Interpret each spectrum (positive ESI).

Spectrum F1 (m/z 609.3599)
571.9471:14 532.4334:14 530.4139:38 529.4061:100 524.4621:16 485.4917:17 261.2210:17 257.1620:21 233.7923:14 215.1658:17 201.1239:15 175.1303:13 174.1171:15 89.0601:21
Mass differences fit SO3 to 529.4061. Small ions: 89.0601 C4H9O2+. Possible markers: 89.0601 (polyethylene glycol unit). Eluted at 8.5 min.

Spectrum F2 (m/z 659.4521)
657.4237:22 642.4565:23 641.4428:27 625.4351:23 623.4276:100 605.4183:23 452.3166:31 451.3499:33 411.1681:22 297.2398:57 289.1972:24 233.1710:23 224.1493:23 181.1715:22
Mass differences fit H2O to 641.4428, 2 H2O to 623.4276, 3 H2O to 605.4183. Eluted at 6.0 min.

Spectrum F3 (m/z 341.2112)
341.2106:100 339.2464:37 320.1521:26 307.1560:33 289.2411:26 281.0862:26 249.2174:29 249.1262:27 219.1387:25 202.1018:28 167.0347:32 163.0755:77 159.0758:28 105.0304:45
Best ion formula, uncertain: C22H29O3+. This scan alone may not settle the call. Much of the strong signal is not assigned to this ion. Eluted at 5.9 min.

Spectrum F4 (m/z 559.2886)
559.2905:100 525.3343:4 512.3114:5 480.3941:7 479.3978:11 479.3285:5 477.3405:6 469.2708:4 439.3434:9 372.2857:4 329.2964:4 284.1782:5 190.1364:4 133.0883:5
Unassigned. Eluted at 7.1 min.

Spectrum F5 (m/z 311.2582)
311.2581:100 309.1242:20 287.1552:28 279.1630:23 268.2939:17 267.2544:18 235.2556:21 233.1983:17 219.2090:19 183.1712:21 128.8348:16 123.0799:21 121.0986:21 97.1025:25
Best ion formula, uncertain: C19H35O3+. This scan alone may not settle the call. Eluted at 6.7 min.

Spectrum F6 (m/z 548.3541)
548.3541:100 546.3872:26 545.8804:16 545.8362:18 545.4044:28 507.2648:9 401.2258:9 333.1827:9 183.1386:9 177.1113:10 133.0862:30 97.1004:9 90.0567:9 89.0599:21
Small ions: 97.1004 C7H13+, 90.0567 C3H8NO2+, 89.0599 C4H9O2+. Possible markers: 89.0599 (polyethylene glycol unit). Eluted at 7.1 min.

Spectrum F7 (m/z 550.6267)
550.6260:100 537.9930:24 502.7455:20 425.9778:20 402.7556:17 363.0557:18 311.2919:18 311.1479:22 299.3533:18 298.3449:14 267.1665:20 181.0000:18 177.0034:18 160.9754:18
Best ion formula, uncertain: C38H80N+. Much of the strong signal is not assigned to this ion. Eluted at 8.2 min.

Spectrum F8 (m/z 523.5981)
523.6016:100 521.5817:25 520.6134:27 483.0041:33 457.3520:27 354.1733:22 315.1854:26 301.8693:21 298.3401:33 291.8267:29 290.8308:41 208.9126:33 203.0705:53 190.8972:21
Best ion formula, uncertain: C36H76N+. What was isolated is the M+1 isotope of that ion. Eluted at 9.6 min.

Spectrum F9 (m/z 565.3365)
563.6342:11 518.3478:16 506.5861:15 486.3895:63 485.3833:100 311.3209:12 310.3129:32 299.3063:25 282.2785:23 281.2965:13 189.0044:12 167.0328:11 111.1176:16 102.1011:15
Mass differences fit SO3 to 485.3833. Small ions: 111.1176 C8H15+, 102.1011 C4H12N3+. Eluted at 8.5 min.

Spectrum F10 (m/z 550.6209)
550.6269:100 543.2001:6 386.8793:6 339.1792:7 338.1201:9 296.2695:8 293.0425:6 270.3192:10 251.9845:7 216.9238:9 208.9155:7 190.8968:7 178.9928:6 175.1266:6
Best ion formula, uncertain: C38H80N+. This scan alone may not settle the call. Eluted at 9.9 min.

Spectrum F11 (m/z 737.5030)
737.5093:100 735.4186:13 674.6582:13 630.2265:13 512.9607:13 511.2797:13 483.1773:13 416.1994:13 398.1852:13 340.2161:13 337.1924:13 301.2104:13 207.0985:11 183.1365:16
Best ion formula, uncertain: C36H74NaO13+. This ion alone may not settle the call. Eluted at 6.6 min.

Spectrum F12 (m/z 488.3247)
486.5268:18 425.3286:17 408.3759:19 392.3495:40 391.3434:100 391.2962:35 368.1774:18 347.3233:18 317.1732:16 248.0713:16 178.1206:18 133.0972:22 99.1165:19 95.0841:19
Best ion formula, uncertain: C22H50NO8S+. This ion alone may not settle the call. Eluted at 7.1 min.

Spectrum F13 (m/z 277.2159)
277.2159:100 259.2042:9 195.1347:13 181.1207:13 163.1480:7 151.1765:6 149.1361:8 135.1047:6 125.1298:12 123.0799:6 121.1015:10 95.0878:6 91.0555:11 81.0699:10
Best ion formula, uncertain: C18H29O2+. Eluted at 5.9 min.

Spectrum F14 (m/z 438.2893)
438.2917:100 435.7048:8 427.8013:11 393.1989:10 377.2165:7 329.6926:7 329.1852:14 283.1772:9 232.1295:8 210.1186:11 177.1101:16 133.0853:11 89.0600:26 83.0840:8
Small ions: 89.0600 C4H9O2+, 83.0840 C6H11+. Possible markers: 89.0600 (polyethylene glycol unit). Eluted at 7.2 min.

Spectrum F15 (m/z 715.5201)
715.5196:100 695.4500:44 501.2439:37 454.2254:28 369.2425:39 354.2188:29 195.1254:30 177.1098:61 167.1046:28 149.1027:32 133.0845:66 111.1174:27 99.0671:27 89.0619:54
Best ion formula, uncertain: C36H75O13+. This scan alone may not settle the call. Much of the strong signal is not assigned to this ion. Eluted at 6.6 min.

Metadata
Sample origin: Homo sapiens
MS platform: maXis
Sample metadata: time: Week 8; clinical group: healthy; material: skin swab, chest; method: reverse phase C18, positive ESI, Maxis Impact II
Data set: Lululemon clothes study
Tags: clothes, beauty
Repository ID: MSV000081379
